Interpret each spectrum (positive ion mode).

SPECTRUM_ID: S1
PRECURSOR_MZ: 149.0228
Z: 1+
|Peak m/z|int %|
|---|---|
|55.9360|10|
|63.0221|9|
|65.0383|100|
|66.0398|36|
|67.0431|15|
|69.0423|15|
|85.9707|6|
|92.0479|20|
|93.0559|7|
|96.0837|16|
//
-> Ion formula probably C8H5O3+. Some main peaks are unassigned, so the spectrum may be mixed. Retention 3.5 min.

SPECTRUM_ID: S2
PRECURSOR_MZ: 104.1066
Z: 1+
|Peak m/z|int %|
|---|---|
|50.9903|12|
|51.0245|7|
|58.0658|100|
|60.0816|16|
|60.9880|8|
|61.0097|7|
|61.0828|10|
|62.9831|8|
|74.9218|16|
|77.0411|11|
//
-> Composition C5H14NO+; not identified further. Likely class: Organonitrogen compounds. This scan alone may not settle the call. Estimated probability 0.98. Retention 2.5 min.
Peak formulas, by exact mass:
  58.0658: C3H8N+ loss of C2H6O
  60.0816: C3H10N+ loss of C2H4O

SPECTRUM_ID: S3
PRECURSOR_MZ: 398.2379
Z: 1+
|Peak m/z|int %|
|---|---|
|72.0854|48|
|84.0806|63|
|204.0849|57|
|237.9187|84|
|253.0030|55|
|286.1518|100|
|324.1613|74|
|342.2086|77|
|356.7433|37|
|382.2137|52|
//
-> Ion formula probably C21H33N3NaO3+. Another ion of the same compound would help confirm this. Retention 2.7 min.

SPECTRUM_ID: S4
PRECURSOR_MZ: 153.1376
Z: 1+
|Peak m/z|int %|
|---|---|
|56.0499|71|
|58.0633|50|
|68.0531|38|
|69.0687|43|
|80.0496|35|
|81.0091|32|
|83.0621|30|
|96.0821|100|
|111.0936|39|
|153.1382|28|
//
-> Composition C9H17N2+; not identified further. Some main peaks are unassigned, so the spectrum may be mixed. Retention 2.5 min.

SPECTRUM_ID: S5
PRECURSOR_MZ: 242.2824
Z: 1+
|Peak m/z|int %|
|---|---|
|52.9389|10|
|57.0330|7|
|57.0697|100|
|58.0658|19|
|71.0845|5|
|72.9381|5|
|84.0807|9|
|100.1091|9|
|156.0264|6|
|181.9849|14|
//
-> Composition C16H36N+; not identified further. Likely class: Organonitrogen compounds. This scan alone may not settle the call. Estimated probability 0.96. Retention 3.3 min.
Peak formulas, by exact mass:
  57.0697: C4H9+
  58.0658: C3H8N+
  71.0845: C5H11+

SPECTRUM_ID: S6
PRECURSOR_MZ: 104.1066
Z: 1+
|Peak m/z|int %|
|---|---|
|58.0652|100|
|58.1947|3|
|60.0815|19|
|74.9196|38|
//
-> Composition C5H14NO+; not identified further. Likely class: Organonitrogen compounds. Estimated probability 1.00. Retention 2.4 min.
Peak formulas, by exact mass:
  58.0652: C3H8N+ loss of C2H6O
  60.0815: C3H10N+ loss of C2H4O

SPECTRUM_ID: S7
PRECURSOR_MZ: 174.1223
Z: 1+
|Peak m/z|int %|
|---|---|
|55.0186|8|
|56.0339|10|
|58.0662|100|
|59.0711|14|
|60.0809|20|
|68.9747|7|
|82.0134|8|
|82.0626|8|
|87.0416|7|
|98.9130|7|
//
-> Ion formula probably C7H16N3O2+. This scan alone may not settle the call. Estimated probability 0.81. Retention 2.6 min.
Peak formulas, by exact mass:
  55.0186: C3H3O+
  58.0662: C3H8N+
  60.0809: C3H10N+

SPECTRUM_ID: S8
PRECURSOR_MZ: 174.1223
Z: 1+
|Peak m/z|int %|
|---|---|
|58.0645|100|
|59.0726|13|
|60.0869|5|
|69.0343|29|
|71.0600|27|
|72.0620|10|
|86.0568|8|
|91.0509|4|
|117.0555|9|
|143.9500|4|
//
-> Ion formula probably C7H16N3O2+. Estimated probability 0.83. Retention 3.8 min.
Peak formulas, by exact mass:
  58.0645: C3H8N+
  69.0343: C4H5O+
  71.0600: C3H7N2+
  91.0509: C2H7N2O2+ loss of C5H9N

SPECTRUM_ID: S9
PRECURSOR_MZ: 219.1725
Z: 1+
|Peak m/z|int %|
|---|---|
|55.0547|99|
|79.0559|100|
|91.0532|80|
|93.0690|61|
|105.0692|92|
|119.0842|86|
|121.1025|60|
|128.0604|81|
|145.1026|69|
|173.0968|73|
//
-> Ion formula probably C15H23O+. Retention 2.8 min.

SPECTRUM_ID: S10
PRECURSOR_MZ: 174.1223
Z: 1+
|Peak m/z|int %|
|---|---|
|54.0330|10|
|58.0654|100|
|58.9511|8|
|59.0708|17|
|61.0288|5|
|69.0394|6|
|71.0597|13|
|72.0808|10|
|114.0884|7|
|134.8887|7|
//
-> Small ions: 72.0808 C4H10N+, 71.0597 C3H7N2+, 61.0288 C2H5O2+, 58.0654 C3H8N+, 54.0330 C3H4N+. Formula: undetermined. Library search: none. Retention 3.1 min.

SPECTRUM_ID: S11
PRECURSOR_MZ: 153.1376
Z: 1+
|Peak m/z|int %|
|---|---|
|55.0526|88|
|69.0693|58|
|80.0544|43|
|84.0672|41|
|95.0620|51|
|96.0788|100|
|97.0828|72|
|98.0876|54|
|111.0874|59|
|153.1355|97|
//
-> Small ions: 69.0693 C5H9+. Formula: undetermined. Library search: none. Retention 4.1 min.

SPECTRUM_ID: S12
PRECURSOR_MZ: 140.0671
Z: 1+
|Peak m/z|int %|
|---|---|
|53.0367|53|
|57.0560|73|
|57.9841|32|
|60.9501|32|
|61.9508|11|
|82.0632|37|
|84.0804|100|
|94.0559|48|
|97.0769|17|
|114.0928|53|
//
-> Ion C5H11NNaO2+, likely [M+Na]+ of C5H11NO2; structure open. Another ion of the same compound would help confirm this. Estimated probability 0.77. Retention 3.3 min.
Peak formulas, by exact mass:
  82.0632: C3H9NNa+ loss of C2H2O2

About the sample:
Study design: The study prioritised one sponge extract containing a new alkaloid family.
Method: UPLC-QTOF MS/MS, Agilent 6545
Run type: standard
Project: Marine Specimens Lab
